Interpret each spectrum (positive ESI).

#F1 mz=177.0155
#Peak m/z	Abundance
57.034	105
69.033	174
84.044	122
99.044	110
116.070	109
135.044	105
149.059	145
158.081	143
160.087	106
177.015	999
Fragments with one fitting formula: 69.033 C4H5O+, 57.034 C3H5O+. tR 0.4 min.

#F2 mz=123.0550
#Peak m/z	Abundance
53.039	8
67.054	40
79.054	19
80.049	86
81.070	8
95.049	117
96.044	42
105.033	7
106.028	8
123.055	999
Composition C6H7N2O+; not identified further. Class: Pyridines and derivatives. tR 0.4 min.
Peak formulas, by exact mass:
- 123.055: C6H7N2O+ (precursor)
- 106.028: C6H4NO+
- 96.044: C5H6NO+
- 80.049: C5H6N+
- 67.054: C5H7+
- 53.039: C4H5+

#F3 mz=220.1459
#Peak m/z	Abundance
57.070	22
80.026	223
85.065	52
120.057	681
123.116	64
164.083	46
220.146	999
Ion C11H23ClNO+, likely [M+H]+ of C11H22ClNO; structure open. Class: Piperidines. tR 0.4 min.
Peak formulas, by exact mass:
- 220.146: C11H23ClNO+ (precursor)
- 164.083: C7H15ClNO+
- 123.116: C9H15+
- 120.057: C5H11ClN+
- 85.065: C5H9O+
- 80.026: C2H7ClN+
Chance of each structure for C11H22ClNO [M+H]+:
- CC1(C)CC(O)CC(C)(C)N1CCCl (in silico): 18%
- not listed: 82%

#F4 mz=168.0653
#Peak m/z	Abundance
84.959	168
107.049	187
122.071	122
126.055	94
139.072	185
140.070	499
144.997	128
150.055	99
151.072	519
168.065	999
Ion formula probably C8H10NO3+. tR 0.4 min.
Peak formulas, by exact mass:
- 168.065: C8H10NO3+ (precursor)
- 150.055: C8H8NO2+
- 140.070: C7H10NO2+
- 126.055: C6H8NO2+
- 107.049: C7H7O+

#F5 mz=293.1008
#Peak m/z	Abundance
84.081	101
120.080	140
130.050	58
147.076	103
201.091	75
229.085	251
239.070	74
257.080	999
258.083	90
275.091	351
Neutral losses: H2O to 275.091, 2 H2O to 257.080, CH2O2 + H2O to 229.085. Fragments with one fitting formula: 147.076 C5H11N2O3+, 130.050 C5H8NO3+, 120.080 C8H10N+, 84.081 C5H10N+. tR 0.5 min.

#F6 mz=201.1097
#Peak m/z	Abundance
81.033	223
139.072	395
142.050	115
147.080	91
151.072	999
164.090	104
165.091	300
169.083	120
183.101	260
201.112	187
Ion C10H17O4+, likely [M+H]+ of C10H16O4; structure open. Some main peaks are unassigned, so the spectrum may be mixed. tR 0.5 min.

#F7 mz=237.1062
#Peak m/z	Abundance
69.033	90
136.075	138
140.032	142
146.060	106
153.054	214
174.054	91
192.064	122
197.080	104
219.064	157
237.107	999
Composition C7H14N6NaO2+; not identified further. Another ion of the same compound would help confirm this. tR 0.5 min.

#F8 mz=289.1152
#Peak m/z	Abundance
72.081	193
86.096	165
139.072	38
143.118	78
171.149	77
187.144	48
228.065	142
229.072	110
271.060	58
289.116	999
Fragments with one fitting formula: 143.118 C7H15N2O+, 86.096 C5H12N+, 72.081 C4H10N+. tR 0.5 min.

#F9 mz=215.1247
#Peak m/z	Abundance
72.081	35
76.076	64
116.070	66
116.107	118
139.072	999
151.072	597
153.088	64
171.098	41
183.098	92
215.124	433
[M+H]+ of C7H14N6O2; best candidate, uncertain: 2-N,4-N-bis(methoxymethyl)-1,3,5-triazine-2,4,6-triamine, COCNc1nc(N)nc(NCOC)n1. Class: Triazines. tR 0.5 min.
Peak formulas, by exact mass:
- 215.124: C7H15N6O2+ (precursor)
- 183.098: C6H11N6O+
- 76.076: C3H10NO+
Chance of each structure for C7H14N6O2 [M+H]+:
- 2-N,4-N-bis(methoxymethyl)-1,3,5-triazine-2,4,6-triamine, COCNc1nc(N)nc(NCOC)n1: 67%
- 2-N,2-N-bis(methoxymethyl)-1,3,5-triazine-2,4,6-triamine, COCN(COC)c1nc(N)nc(N)n1: 10%
- not listed: 23%

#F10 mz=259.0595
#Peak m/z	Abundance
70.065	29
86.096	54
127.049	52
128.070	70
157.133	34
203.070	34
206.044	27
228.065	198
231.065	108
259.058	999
Neutral losses: CO to 231.065. Fragments with one fitting formula: 128.070 C6H10NO2+, 127.049 C5H7N2O2+, 70.065 C4H8N+. tR 0.5 min.

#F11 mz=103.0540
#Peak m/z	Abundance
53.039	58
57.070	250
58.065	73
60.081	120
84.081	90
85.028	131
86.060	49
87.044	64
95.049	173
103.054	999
Fragments with one fitting formula: 53.039 C4H5+. tR 0.5 min.

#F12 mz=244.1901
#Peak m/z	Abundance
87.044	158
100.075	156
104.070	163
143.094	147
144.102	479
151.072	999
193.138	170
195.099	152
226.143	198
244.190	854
Ion C13H26NO3+, likely [M+H]+ of C13H25NO3; structure open. tR 0.5 min.

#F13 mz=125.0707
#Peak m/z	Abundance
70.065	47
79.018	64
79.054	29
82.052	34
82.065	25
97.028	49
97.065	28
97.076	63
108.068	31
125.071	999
Ion C6H9N2O+, likely [M+H]+ of C6H8N2O; structure open. tR 0.5 min.
Peak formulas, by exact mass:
- 125.071: C6H9N2O+ (precursor)
- 108.068: C6H8N2+•
- 97.076: C5H9N2+
- 82.065: C5H8N+
- 79.018: C5H3O+
- 70.065: C4H8N+

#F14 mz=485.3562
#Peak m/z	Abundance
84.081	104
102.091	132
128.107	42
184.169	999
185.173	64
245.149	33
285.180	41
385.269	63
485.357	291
Ion formula probably C26H49N2O6+. tR 0.5 min.
Peak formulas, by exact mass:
- 485.357: C26H49N2O6+ (precursor)
- 385.269: C20H37N2O5+
- 285.180: C14H25N2O4+
- 184.169: C11H22NO+
- 128.107: C7H14NO+
- 102.091: C5H12NO+
- 84.081: C5H10N+
Chance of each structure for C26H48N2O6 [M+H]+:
- CC1(C)CC(O)CC(C)(C)N1CCOC(=O)CCC(=O)OCCN1C(C)(C)CC(O)CC1(C)C (in silico): 16%
- not listed: 84%

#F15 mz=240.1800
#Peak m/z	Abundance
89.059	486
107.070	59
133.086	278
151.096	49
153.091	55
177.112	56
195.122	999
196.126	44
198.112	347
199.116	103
Ion C10H26NO5+, likely [M+NH4]+ of C10H22O5; structure open. tR 0.5 min.
Peak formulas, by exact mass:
- 195.122: C8H19O5+
- 177.112: C8H17O4+
- 151.096: C6H15O4+
- 107.070: C4H11O3+
- 89.059: C4H9O2+
Chance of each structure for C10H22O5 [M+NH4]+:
- 3,6,9,12-Tetraoxatetradecan-1-ol, CCOCCOCCOCCOCCO: 20%
- not listed: 80%

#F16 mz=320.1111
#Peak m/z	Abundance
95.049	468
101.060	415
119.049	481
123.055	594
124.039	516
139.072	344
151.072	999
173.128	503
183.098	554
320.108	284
Composition C16H18NO6+; not identified further. This scan alone may not settle the call. tR 0.5 min.

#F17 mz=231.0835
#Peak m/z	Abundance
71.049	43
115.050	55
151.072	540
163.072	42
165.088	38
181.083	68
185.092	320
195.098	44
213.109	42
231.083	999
Fragments with one fitting formula: 115.050 C4H7N2O2+, 71.049 C4H7O+. tR 0.5 min.

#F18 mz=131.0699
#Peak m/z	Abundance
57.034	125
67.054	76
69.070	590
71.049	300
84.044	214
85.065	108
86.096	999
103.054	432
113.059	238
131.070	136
Neutral losses: H2O to 113.059, CH2O2 to 85.065, C2H4O2 to 71.049. Fragments with one fitting formula: 113.059 C6H9O2+, 85.065 C5H9O+, 84.044 C4H6NO+, 71.049 C4H7O+, 69.070 C5H9+, 67.054 C5H7+, 57.034 C3H5O+. tR 0.5 min.

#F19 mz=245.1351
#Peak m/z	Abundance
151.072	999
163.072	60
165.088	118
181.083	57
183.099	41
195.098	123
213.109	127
Ion formula probably C8H17N6O3+. This scan alone may not settle the call. tR 0.5 min.
Peak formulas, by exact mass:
- 213.109: C7H13N6O2+
- 195.098: C7H11N6O+
- 183.099: C6H11N6O+
- 181.083: C6H9N6O+
- 165.088: C6H9N6+
- 163.072: C6H7N6+
Chance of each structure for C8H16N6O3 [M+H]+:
- COCNc1nc(NCO)nc(NCOC)n1: 25%
- COCN(COC)c1nc(N)nc(NCO)n1: 11%
- not listed: 64%

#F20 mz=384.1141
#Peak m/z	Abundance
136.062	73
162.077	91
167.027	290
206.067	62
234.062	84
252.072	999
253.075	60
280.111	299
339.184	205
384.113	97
[M+H]+ of C14H17N5O8; best candidate, uncertain: S-N6-succinyladenosine, O=C(O)CC(Nc1ncnc2c1ncn2C1OC(CO)C(O)C1O)C(=O)O. tR 0.5 min.
Peak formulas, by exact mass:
- 384.113: C14H18N5O8+ (precursor)
- 252.072: C9H10N5O4+
- 234.062: C9H8N5O3+
- 206.067: C8H8N5O2+
- 162.077: C7H8N5+
- 136.062: C5H6N5+
Chance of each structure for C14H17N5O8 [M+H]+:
- S-N6-succinyladenosine, O=C(O)CC(Nc1ncnc2c1ncn2C1OC(CO)C(O)C1O)C(=O)O: 52%
- not listed: 48%

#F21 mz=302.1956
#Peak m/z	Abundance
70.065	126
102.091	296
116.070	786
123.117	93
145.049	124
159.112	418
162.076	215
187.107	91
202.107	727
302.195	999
[M+H]+ of C15H27NO5; a weak lead is CC1(C)CC(O)CC(C)(C)N1CCOC(=O)CCC(=O)O or something close to it. tR 0.5 min.
Peak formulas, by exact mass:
- 302.195: C15H28NO5+ (precursor)
- 202.107: C9H16NO4+
- 162.076: C6H12NO4+
- 145.049: C6H9O4+
- 123.117: C9H15+
- 116.070: C5H10NO2+
- 102.091: C5H12NO+
- 70.065: C4H8N+
Chance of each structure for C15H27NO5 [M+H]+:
- CC1(C)CC(O)CC(C)(C)N1CCOC(=O)CCC(=O)O: 35%
- CC1(C)CC(OC(=O)CCC(=O)O)CC(C)(C)N1CCO: 5%
- CC1(C)CC(O)CC(C)(C)N1CCOC(=O)CCOC=O: 3%
- not listed: 57%

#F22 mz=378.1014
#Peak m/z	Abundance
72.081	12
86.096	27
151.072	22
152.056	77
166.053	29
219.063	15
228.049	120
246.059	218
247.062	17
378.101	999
Ion formula probably C13H17N5NaO7+. tR 0.6 min.
Peak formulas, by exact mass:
- 378.101: C13H17N5NaO7+ (precursor)
- 246.059: C8H9N5NaO3+
- 228.049: C8H7N5NaO2+
- 219.063: C10H12NaO4+
- 166.053: C11H6N2+•
- 152.056: C5H6N5O+
- 151.072: C7H12NaO2+
- 86.096: C5H12N+
- 72.081: C4H10N+

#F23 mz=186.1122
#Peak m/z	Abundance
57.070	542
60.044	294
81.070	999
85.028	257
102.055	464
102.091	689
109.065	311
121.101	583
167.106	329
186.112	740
Ion C9H16NO3+, likely [M+H]+ of C9H15NO3; structure open. tR 0.6 min.
Peak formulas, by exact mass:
- 186.112: C9H16NO3+ (precursor)
- 109.065: C7H9O+
- 102.091: C5H12NO+
- 102.055: C4H8NO2+
- 85.028: C4H5O2+
- 81.070: C6H9+
- 60.044: C2H6NO+
- 57.070: C4H9+
Chance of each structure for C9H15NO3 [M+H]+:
- CC(=O)CC(=O)NC(=O)CC(C)C (in silico): 7%
- 2-methyl-N-(3-oxobutanoyl)butanamide, CCC(C)C(=O)NC(=O)CC(C)=O: 6%
- N-(3-oxobutanoyl)pentanamide, CCCCC(=O)NC(=O)CC(C)=O: 4%
- not listed: 83%

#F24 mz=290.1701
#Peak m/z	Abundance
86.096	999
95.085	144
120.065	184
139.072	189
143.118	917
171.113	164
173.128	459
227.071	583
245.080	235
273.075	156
Ion C12H24N3O5+, likely [M+H]+ of C12H23N3O5; structure open. tR 0.6 min.
Peak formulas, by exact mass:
- 173.128: C8H17N2O2+
- 171.113: C8H15N2O2+
- 143.118: C7H15N2O+
- 120.065: C4H10NO3+
- 95.085: C7H11+
- 86.096: C5H12N+
Chance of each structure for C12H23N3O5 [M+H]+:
- Gly-Ile-Thr, CCC(C)C(NC(=O)CN)C(=O)NC(C(=O)O)C(C)O: 21%
- Gly-Leu-Thr, CC(C)CC(NC(=O)CN)C(=O)NC(C(=O)O)C(C)O: 4%
- Leu-Ser-Ala, CC(C)CC(N)C(=O)NC(CO)C(=O)NC(C)C(=O)O: 4%
- Leu-Gly-Thr, CC(C)CC(N)C(=O)NCC(=O)NC(C(=O)O)C(C)O: 3%
- not listed: 68%

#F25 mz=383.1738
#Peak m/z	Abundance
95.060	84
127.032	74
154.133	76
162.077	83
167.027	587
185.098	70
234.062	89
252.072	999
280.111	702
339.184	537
Neutral losses: CO2 to 339.184. Fragments with one fitting formula: 162.077 C7H8N5+, 154.133 C8H16N3+, 95.060 C5H7N2+. tR 0.6 min.

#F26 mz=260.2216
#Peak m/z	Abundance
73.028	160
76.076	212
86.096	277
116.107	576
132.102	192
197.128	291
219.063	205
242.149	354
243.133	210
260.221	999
Fragments with one fitting formula: 132.102 C6H14NO2+, 116.107 C6H14NO+, 86.096 C5H12N+, 76.076 C3H10NO+, 73.028 C3H5O2+. tR 0.6 min.

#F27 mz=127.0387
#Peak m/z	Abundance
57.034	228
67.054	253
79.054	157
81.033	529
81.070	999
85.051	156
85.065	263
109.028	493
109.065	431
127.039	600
Composition C6H7O3+; not identified further. tR 0.6 min.

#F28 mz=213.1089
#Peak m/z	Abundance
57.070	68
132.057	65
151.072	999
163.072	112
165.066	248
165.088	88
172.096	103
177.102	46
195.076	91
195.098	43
Fragments with one fitting formula: 172.096 C8H14NO3+, 57.070 C4H9+. tR 0.6 min.

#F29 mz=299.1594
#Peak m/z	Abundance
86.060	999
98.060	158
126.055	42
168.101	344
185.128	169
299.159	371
Ion formula probably C14H23N2O5+. tR 0.6 min.
Peak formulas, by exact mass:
- 299.159: C14H23N2O5+ (precursor)
- 185.128: C9H17N2O2+
- 168.101: C9H14NO2+
- 126.055: C6H8NO2+
- 98.060: C5H8NO+
- 86.060: C4H8NO+

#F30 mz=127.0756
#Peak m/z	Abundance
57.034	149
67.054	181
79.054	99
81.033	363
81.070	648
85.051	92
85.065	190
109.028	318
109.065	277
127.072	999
Neutral losses: H2O to 109.065, C2H2O to 85.065, CH2O2 to 81.070, C2H6O to 81.033. Fragments with one fitting formula: 109.065 C7H9O+, 85.065 C5H9O+, 81.070 C6H9+, 81.033 C5H5O+, 79.054 C6H7+, 67.054 C5H7+, 57.034 C3H5O+. tR 0.6 min.

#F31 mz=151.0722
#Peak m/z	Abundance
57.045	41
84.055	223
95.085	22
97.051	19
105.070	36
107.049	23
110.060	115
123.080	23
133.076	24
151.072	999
Fragments with one fitting formula: 110.060 C6H8NO+, 107.049 C7H7O+, 97.051 C3H5N4+, 95.085 C7H11+, 84.055 C3H6N3+, 57.045 C2H5N2+. tR 0.6 min.

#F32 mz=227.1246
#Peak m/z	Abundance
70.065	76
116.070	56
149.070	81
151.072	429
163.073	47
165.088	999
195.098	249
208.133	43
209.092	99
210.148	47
Neutral losses: CH4O to 195.098. tR 0.6 min.

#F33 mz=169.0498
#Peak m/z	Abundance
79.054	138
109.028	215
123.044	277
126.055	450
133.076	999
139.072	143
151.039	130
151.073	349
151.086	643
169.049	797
Ion C8H9O4+, likely [M+H]+ of C8H8O4; structure open. Some main peaks are unassigned, so the spectrum may be mixed. tR 0.6 min.

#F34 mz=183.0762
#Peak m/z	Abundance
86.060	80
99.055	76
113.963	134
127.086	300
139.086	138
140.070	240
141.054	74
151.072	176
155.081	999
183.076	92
Ion formula probably C8H11N2O3+. tR 0.6 min.
Peak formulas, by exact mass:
- 183.076: C8H11N2O3+ (precursor)
- 155.081: C7H11N2O2+
- 141.054: C7H9O3+
- 140.070: C7H10NO2+
- 139.086: C7H11N2O+
- 127.086: C6H11N2O+
- 99.055: C4H7N2O+
- 86.060: C4H8NO+

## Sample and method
MS platform: Q Exactive
Preparation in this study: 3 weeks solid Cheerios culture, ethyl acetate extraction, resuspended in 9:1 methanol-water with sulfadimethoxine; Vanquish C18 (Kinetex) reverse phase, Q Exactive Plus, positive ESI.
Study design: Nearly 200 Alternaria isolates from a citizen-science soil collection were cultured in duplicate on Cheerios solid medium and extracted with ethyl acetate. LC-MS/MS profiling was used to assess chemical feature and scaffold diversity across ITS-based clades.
Run type: pooled QC
Method: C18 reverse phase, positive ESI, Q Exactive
Study: Chemical and Genetic Fungal Diversity
MassIVE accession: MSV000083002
